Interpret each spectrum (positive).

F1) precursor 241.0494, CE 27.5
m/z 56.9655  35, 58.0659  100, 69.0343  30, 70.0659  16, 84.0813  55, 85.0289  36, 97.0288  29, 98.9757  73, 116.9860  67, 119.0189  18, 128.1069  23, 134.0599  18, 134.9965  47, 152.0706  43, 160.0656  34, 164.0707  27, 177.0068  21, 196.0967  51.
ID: Likely calcium adduct ion: CaC8H13N2O4+.

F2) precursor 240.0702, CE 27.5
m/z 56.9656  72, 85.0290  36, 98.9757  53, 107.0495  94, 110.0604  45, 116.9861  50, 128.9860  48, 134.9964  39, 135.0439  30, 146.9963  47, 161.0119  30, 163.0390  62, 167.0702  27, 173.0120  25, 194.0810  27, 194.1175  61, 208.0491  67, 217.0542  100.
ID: Small ions: 110.0604 C6H8NO+, 107.0495 C7H7O+, 85.0290 C4H5O2+.

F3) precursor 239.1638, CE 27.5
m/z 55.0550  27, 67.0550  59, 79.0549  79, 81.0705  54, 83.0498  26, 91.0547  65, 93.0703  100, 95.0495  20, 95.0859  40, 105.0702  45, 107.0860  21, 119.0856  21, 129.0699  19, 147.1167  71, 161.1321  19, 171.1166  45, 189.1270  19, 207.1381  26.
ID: Likely formula C14H22O3 ([M+H]+, ion C14H23O3+).
Peak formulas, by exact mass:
  55.0550: C4H7+ (C10H16O3 lost)
  67.0550: C5H7+ (C9H16O3 lost)
  79.0549: C6H7+ (C8H16O3 lost)
  81.0705: C6H9+ (C8H14O3 lost)
  83.0498: C5H7O+ (C9H16O2 lost)
  91.0547: C7H7+ (C7H16O3 lost)
  93.0703: C7H9+ (C7H14O3 lost)
  95.0495: C6H7O+ (C8H16O2 lost)
  95.0859: C7H11+ (C7H12O3 lost)
  105.0702: C8H9+ (C6H14O3 lost)
  107.0860: C8H11+ (C6H12O3 lost)
  119.0856: C9H11+ (C5H12O3 lost)
  129.0699: C10H9+ (C4H14O3 lost)
  147.1167: C11H15+ (C3H8O3 lost)
  161.1321: C12H17+ (C2H6O3 lost)
  171.1166: C13H15+ (CH8O3 lost)
  189.1270: C13H17O+ (CH6O2 lost)
  207.1381: C13H19O2+ (CH4O lost)

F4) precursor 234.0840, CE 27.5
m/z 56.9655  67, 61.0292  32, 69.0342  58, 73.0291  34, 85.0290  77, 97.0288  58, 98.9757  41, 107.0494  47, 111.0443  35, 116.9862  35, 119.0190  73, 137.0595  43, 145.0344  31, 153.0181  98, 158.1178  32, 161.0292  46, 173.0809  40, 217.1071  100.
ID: Small ions: 111.0443 C6H7O2+, 107.0494 C7H7O+, 97.0288 C5H5O2+, 85.0290 C4H5O2+.

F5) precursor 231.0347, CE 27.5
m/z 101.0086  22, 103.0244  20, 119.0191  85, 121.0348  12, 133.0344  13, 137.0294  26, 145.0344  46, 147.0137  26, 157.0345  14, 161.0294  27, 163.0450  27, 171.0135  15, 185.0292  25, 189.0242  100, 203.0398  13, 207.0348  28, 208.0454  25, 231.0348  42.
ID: Neutral losses: C2H2O to 189.0242, CH2O2 to 185.0292, C2H4O2 to 171.0135, C3H2O3 to 145.0344.

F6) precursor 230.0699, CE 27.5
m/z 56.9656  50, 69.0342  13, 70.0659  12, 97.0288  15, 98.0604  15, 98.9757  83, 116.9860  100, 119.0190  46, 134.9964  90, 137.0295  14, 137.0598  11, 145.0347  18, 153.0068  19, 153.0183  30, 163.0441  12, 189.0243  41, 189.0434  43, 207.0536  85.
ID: Small ions: 98.0604 C5H8NO+, 97.0288 C5H5O2+.

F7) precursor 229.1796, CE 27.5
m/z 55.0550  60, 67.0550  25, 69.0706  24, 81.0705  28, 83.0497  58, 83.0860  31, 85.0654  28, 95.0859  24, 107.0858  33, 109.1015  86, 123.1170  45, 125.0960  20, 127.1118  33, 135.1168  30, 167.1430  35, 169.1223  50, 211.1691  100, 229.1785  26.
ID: Likely formula C13H24O3 ([M+H]+, ion C13H25O3+).
Peak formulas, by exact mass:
  55.0550: C4H7+ (C9H18O3 lost)
  67.0550: C5H7+ (C8H18O3 lost)
  69.0706: C5H9+ (C8H16O3 lost)
  81.0705: C6H9+ (C7H16O3 lost)
  83.0497: C5H7O+ (C8H18O2 lost)
  83.0860: C6H11+ (C7H14O3 lost)
  85.0654: C5H9O+ (C8H16O2 lost)
  95.0859: C7H11+ (C6H14O3 lost)
  107.0858: C8H11+ (C5H14O3 lost)
  109.1015: C8H13+ (C5H12O3 lost)
  123.1170: C9H15+ (C4H10O3 lost)
  125.0960: C8H13O+ (C5H12O2 lost)
  127.1118: C8H15O+ (C5H10O2 lost)
  135.1168: C10H15+ (C3H10O3 lost)
  167.1430: C11H19O+ (C2H6O2 lost)
  169.1223: C10H17O2+ (C3H8O lost)
  211.1691: C13H23O2+ (H2O lost)
  229.1785: precursor

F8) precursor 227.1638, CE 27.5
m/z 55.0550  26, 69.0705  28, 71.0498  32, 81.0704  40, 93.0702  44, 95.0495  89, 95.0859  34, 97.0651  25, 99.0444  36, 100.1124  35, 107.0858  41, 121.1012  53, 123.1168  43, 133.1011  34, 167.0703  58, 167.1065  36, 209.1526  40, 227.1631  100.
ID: Likely formula C13H22O3 ([M+H]+, ion C13H23O3+).
Peak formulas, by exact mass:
  55.0550: C4H7+ (C9H16O3 lost)
  69.0705: C5H9+ (C8H14O3 lost)
  71.0498: C4H7O+ (C9H16O2 lost)
  81.0704: C6H9+ (C7H14O3 lost)
  93.0702: C7H9+ (C6H14O3 lost)
  95.0495: C6H7O+ (C7H16O2 lost)
  95.0859: C7H11+ (C6H12O3 lost)
  97.0651: C6H9O+ (C7H14O2 lost)
  99.0444: C5H7O2+ (C8H16O lost)
  107.0858: C8H11+ (C5H12O3 lost)
  121.1012: C9H13+ (C4H10O3 lost)
  123.1168: C9H15+ (C4H8O3 lost)
  133.1011: C10H13+ (C3H10O3 lost)
  167.1065: C10H15O2+ (C3H8O lost)
  227.1631: precursor

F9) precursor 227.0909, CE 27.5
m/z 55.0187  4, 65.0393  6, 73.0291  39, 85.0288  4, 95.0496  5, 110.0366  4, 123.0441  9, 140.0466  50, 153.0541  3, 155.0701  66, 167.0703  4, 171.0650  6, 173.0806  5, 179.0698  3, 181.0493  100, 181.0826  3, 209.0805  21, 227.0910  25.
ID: [M+H]+ of C11H14O5, probably COc1cc(C(=O)CCO)cc(OC)c1O. Likely class: Organooxygen compounds.
Peak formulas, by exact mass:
  55.0187: C3H3O+ (C8H12O4 lost)
  65.0393: C5H5+ (C6H10O5 lost)
  73.0291: C3H5O2+ (C8H10O3 lost)
  85.0288: C4H5O2+ (C7H10O3 lost)
  95.0496: C6H7O+ (C5H8O4 lost)
  123.0441: C7H7O2+ (C4H8O3 lost)
  140.0466: C7H8O3+•
  155.0701: C8H11O3+ (*c1cc(OC)c(O)c(OC)c1)
  167.0703: C9H11O3+ (C2H4O2 lost)
  171.0650: C8H11O4+ (C3H4O lost)
  173.0806: C8H13O4+ (C3H2O lost)
  181.0493: C9H9O4+ (C2H6O lost)
  209.0805: C11H13O4+ (H2O lost)
  227.0910: precursor
Chance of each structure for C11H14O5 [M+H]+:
  COc1cc(C(=O)CCO)cc(OC)c1O: 73%
  none of these: 27%

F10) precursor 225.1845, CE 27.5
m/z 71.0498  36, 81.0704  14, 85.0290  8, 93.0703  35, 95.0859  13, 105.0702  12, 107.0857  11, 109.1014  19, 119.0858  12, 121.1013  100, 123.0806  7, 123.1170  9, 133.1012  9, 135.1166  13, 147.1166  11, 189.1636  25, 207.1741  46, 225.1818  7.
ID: Likely formula C14H24O2 ([M+H]+, ion C14H25O2+).
Peak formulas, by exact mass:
  71.0498: C4H7O+ (C10H18O lost)
  81.0704: C6H9+ (C8H16O2 lost)
  85.0290: C4H5O2+ (C10H20 lost)
  93.0703: C7H9+ (C7H16O2 lost)
  95.0859: C7H11+ (C7H14O2 lost)
  105.0702: C8H9+ (C6H16O2 lost)
  107.0857: C8H11+ (C6H14O2 lost)
  109.1014: C8H13+ (C6H12O2 lost)
  119.0858: C9H11+ (C5H14O2 lost)
  121.1013: C9H13+ (C5H12O2 lost)
  123.0806: C8H11O+ (C6H14O lost)
  123.1170: C9H15+ (C5H10O2 lost)
  135.1166: C10H15+ (C4H10O2 lost)
  147.1166: C11H15+ (C3H10O2 lost)
  189.1636: C14H21+ (2 H2O lost)
  207.1741: C14H23O+ (H2O lost)

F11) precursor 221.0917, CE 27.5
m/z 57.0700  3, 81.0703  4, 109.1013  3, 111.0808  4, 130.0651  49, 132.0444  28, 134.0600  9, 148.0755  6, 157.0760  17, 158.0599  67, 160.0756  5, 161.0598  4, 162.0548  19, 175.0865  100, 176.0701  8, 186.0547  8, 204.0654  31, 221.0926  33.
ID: Tentatively Oxindolylalanine, NC(CC1C(=O)Nc2ccccc21)C(=O)O (C11H12N2O3, [M+H]+).
Peak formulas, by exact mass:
  130.0651: C9H8N+ (C2H5NO3 lost)
  132.0444: C8H6NO+ (C3H7NO2 lost)
  134.0600: C8H8NO+ (C3H5NO2 lost)
  148.0755: C9H10NO+ (C2H3NO2 lost)
  157.0760: C10H9N2+ (CH2O2 + H2O lost)
  158.0599: C10H8NO+ (CH5NO2 lost)
  160.0756: C10H10NO+ (CH3NO2 lost)
  161.0598: C10H9O2+ (CH4N2O lost)
  162.0548: C9H8NO2+ (C2H5NO lost)
  175.0865: C10H11N2O+ (CH2O2 lost)
  176.0701: C10H10NO2+ (CH3NO lost)
  186.0547: C11H8NO2+ (H2O + NH3 lost)
  204.0654: C11H10NO3+ (NH3 lost)
  221.0926: precursor
Chance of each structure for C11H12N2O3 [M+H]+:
  Oxindolylalanine, NC(CC1C(=O)Nc2ccccc21)C(=O)O: 61%
  O=C(O)C1CC2c3ccccc3NOC2N1: 4%
  2-(3-amino-2-oxo-3,4-dihydro-1H-quinolin-4-yl)acetic acid, NC1C(=O)Nc2ccccc2C1CC(=O)O: 4%
  O=C(O)C1CC2(O)c3ccccc3NC2N1: 3%
  none of these: 28%

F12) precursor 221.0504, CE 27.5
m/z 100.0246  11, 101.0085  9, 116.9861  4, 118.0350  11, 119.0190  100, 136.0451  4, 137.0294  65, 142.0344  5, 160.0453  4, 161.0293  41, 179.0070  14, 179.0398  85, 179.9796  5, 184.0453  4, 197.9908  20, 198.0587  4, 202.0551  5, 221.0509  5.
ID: Neutral losses: C2H2O to 179.0398, C2H4O2 to 161.0293.

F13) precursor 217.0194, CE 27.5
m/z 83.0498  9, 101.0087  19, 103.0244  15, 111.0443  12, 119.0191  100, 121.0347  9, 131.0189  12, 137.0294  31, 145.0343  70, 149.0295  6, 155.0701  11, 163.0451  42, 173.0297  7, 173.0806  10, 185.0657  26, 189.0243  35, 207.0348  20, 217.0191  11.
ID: Neutral losses: CO to 189.0243, C3H2O3 to 131.0189.

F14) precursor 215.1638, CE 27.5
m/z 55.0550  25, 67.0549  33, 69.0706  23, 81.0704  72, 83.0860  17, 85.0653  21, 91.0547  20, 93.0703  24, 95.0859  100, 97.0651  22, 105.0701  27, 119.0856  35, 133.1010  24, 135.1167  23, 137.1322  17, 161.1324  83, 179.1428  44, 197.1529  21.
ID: Likely formula C12H22O3 ([M+H]+, ion C12H23O3+).
Peak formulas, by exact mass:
  55.0550: C4H7+ (C8H16O3 lost)
  67.0549: C5H7+ (C7H16O3 lost)
  69.0706: C5H9+ (C7H14O3 lost)
  81.0704: C6H9+ (C6H14O3 lost)
  83.0860: C6H11+ (C6H12O3 lost)
  85.0653: C5H9O+ (C7H14O2 lost)
  91.0547: C7H7+ (C5H16O3 lost)
  93.0703: C7H9+ (C5H14O3 lost)
  95.0859: C7H11+ (C5H12O3 lost)
  97.0651: C6H9O+ (C6H14O2 lost)
  105.0701: C8H9+ (C4H14O3 lost)
  119.0856: C9H11+ (C3H12O3 lost)
  133.1010: C10H13+ (C2H10O3 lost)
  135.1167: C10H15+ (C2H8O3 lost)
  137.1322: C10H17+ (C2H6O3 lost)
  161.1324: C12H17+ (3 H2O lost)
  179.1428: C12H19O+ (2 H2O lost)
  197.1529: C12H21O2+ (H2O lost)

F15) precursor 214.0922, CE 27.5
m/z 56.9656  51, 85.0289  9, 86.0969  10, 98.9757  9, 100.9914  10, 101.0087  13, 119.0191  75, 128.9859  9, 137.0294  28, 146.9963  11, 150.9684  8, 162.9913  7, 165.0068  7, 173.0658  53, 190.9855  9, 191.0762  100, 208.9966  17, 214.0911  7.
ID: Unassigned.

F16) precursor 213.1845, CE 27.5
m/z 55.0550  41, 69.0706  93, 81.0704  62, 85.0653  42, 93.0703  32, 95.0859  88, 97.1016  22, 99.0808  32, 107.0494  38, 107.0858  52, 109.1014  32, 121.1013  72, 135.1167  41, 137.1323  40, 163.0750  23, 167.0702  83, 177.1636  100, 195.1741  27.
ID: Likely formula C13H24O2 ([M+H]+, ion C13H25O2+).
Peak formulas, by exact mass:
  55.0550: C4H7+ (C9H18O2 lost)
  69.0706: C5H9+ (C8H16O2 lost)
  81.0704: C6H9+ (C7H16O2 lost)
  85.0653: C5H9O+ (C8H16O lost)
  93.0703: C7H9+ (C6H16O2 lost)
  95.0859: C7H11+ (C6H14O2 lost)
  97.1016: C7H13+ (C6H12O2 lost)
  99.0808: C6H11O+ (C7H14O lost)
  107.0858: C8H11+ (C5H14O2 lost)
  109.1014: C8H13+ (C5H12O2 lost)
  135.1167: C10H15+ (C3H10O2 lost)
  137.1323: C10H17+ (C3H8O2 lost)
  177.1636: C13H21+ (2 H2O lost)
  195.1741: C13H23O+ (H2O lost)

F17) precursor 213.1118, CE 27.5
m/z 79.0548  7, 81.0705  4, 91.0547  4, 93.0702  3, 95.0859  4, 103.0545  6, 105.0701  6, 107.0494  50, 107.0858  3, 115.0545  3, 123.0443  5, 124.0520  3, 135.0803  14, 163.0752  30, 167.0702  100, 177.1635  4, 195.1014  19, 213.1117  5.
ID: Tentatively 4-(3-hydroxypropyl)-2,6-dimethoxyphenol, COc1cc(CCCO)cc(OC)c1O (C11H16O4, [M+H]+). Likely class: Phenols.
Peak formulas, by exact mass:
  79.0548: C6H7+ (C5H10O4 lost)
  103.0545: C8H7+ (C3H10O4 lost)
  105.0701: C8H9+ (C3H8O4 lost)
  107.0494: C7H7O+ (C4H10O3 lost)
  123.0443: C7H7O2+ (C4H10O2 lost)
  135.0803: C9H11O+ (C2H6O3 lost)
  163.0752: C10H11O2+ (CH6O2 lost)
  167.0702: C9H11O3+ (C2H6O lost)
  195.1014: C11H15O3+ (H2O lost)
  213.1117: precursor
Chance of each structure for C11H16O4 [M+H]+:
  4-(3-hydroxypropyl)-2,6-dimethoxyphenol, COc1cc(CCCO)cc(OC)c1O: 66%
  none of these: 34%

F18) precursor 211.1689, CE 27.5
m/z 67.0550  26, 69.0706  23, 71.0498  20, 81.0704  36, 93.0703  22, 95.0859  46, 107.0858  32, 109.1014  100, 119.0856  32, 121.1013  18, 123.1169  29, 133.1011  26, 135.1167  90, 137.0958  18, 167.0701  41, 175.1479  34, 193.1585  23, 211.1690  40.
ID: Likely formula C13H22O2 ([M+H]+, ion C13H23O2+).
Peak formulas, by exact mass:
  67.0550: C5H7+ (C8H16O2 lost)
  69.0706: C5H9+ (C8H14O2 lost)
  71.0498: C4H7O+ (C9H16O lost)
  81.0704: C6H9+ (C7H14O2 lost)
  93.0703: C7H9+ (C6H14O2 lost)
  95.0859: C7H11+ (C6H12O2 lost)
  107.0858: C8H11+ (C5H12O2 lost)
  109.1014: C8H13+ (C5H10O2 lost)
  121.1013: C9H13+ (C4H10O2 lost)
  123.1169: C9H15+ (C4H8O2 lost)
  133.1011: C10H13+ (C3H10O2 lost)
  135.1167: C10H15+ (C3H8O2 lost)
  137.0958: C9H13O+ (C4H10O lost)
  175.1479: C13H19+ (2 H2O lost)
  193.1585: C13H21O+ (H2O lost)
  211.1690: precursor

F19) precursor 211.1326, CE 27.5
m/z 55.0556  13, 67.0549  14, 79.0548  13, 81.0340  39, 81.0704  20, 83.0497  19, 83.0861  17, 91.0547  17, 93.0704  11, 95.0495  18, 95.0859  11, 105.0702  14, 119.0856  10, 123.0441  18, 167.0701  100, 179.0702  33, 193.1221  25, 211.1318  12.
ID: Likely formula C12H18O3 ([M+H]+, ion C12H19O3+).
Peak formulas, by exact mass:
  67.0549: C5H7+ (C7H12O3 lost)
  79.0548: C6H7+ (C6H12O3 lost)
  81.0340: C5H5O+ (C7H14O2 lost)
  81.0704: C6H9+ (C6H10O3 lost)
  83.0497: C5H7O+ (C7H12O2 lost)
  83.0861: C6H11+ (C6H8O3 lost)
  91.0547: C7H7+ (C5H12O3 lost)
  93.0704: C7H9+ (C5H10O3 lost)
  95.0495: C6H7O+ (C6H12O2 lost)
  95.0859: C7H11+ (C5H8O3 lost)
  105.0702: C8H9+ (C4H10O3 lost)
  119.0856: C9H11+ (C3H8O3 lost)
  123.0441: C7H7O2+ (C5H12O lost)
  167.0701: C9H11O3+ (C3H8 lost)
  193.1221: C12H17O2+ (H2O lost)
  211.1318: precursor

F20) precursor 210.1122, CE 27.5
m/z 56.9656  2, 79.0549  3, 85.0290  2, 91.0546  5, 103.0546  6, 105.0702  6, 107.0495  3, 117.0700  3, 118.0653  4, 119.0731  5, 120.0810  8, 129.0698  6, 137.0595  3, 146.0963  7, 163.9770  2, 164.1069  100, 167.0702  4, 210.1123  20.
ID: Tentatively 2-(2-hydroxyethylamino)-3-phenylpropanoic acid, O=C(O)C(Cc1ccccc1)NCCO (C11H15NO3, [M+H]+). Likely class: Carboxylic acids and derivatives.
Peak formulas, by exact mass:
  91.0546: C7H7+ (C4H9NO3 lost)
  103.0546: C8H7+ (C3H9NO3 lost)
  105.0702: C8H9+ (C3H7NO3 lost)
  120.0810: C8H10N+ (C3H6O3 lost)
  129.0698: C10H9+ (CH7NO3 lost)
  146.0963: C10H12N+ (CH2O2 + H2O lost)
  164.1069: C10H14NO+ (CH2O2 lost)
  210.1123: precursor
Chance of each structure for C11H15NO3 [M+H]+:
  2-(2-hydroxyethylamino)-3-phenylpropanoic acid, O=C(O)C(Cc1ccccc1)NCCO: 65%
  none of these: 35%

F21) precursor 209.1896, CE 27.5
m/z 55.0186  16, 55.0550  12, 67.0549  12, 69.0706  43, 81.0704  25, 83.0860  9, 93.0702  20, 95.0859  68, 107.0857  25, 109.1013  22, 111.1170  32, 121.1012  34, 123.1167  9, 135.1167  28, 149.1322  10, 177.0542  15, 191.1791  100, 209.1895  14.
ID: Best ion formula, uncertain: C14H25O+. The call may need more than this one scan.
Peak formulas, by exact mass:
  55.0186: C3H3O+ (C11H22 lost)
  55.0550: C4H7+ (C10H18O lost)
  67.0549: C5H7+ (C9H18O lost)
  69.0706: C5H9+ (C9H16O lost)
  81.0704: C6H9+ (C8H16O lost)
  83.0860: C6H11+ (C8H14O lost)
  93.0702: C7H9+ (C7H16O lost)
  95.0859: C7H11+ (C7H14O lost)
  107.0857: C8H11+ (C6H14O lost)
  109.1013: C8H13+ (C6H12O lost)
  111.1170: C8H15+ (C6H10O lost)
  121.1012: C9H13+ (C5H12O lost)
  123.1167: C9H15+ (C5H10O lost)
  135.1167: C10H15+ (C4H10O lost)
  149.1322: C11H17+ (C3H8O lost)
  191.1791: C14H23+ (H2O lost)
  209.1895: precursor

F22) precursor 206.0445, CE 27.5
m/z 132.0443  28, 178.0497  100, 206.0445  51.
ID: Tentatively xanthurenic acid, O=C(O)c1cc(O)c2cccc(O)c2n1 (C10H7NO4, [M+H]+). Likely class: Quinolines and derivatives.
Peak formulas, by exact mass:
  132.0443: C8H6NO+ (C2H2O3 lost)
  178.0497: C9H8NO3+ (CO lost)
  206.0445: precursor
Chance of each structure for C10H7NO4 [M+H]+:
  xanthurenic acid, O=C(O)c1cc(O)c2cccc(O)c2n1: 52%
  6-hydroxykynurenic acid, O=C(O)c1cc(=O)c2cc(O)ccc2[nH]1: 4%
  none of these: 44%

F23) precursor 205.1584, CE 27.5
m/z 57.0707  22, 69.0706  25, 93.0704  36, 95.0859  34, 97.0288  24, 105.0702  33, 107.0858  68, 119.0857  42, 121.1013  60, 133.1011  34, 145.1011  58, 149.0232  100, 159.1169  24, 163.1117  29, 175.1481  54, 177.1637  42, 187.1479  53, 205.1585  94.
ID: The ion is C14H21O+.
Peak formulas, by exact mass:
  57.0707: C4H9+ (C10H12O lost)
  69.0706: C5H9+ (C9H12O lost)
  93.0704: C7H9+ (C7H12O lost)
  95.0859: C7H11+ (C7H10O lost)
  105.0702: C8H9+ (C6H12O lost)
  107.0858: C8H11+ (C6H10O lost)
  119.0857: C9H11+ (C5H10O lost)
  121.1013: C9H13+ (C5H8O lost)
  133.1011: C10H13+ (C4H8O lost)
  145.1011: C11H13+ (C3H8O lost)
  159.1169: C12H15+ (C2H6O lost)
  163.1117: C11H15O+ (C3H6 lost)
  175.1481: C13H19+ (CH2O lost)
  177.1637: C13H21+ (CO lost)
  187.1479: C14H19+ (H2O lost)
  205.1585: precursor

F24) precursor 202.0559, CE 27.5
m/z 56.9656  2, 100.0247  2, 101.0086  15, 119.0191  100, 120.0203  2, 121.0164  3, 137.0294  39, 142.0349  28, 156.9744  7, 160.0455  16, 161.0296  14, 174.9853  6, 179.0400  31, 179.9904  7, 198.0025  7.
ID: Neutral losses: C2H2O to 160.0455, C2H4O2 to 142.0349.

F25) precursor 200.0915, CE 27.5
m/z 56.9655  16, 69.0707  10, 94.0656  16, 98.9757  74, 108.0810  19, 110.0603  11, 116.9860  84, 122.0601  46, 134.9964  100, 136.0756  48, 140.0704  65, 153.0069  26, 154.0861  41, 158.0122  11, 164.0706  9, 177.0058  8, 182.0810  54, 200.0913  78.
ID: Best ion formula, uncertain: C9H14NO4+.

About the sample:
Study organism: Quercus aliena var. acutiserrata
MS platform: Q Exactive
Dataset: Reference metabolome of Quercus aliena var. acutiserrata, several tissues, redundant spectra removed
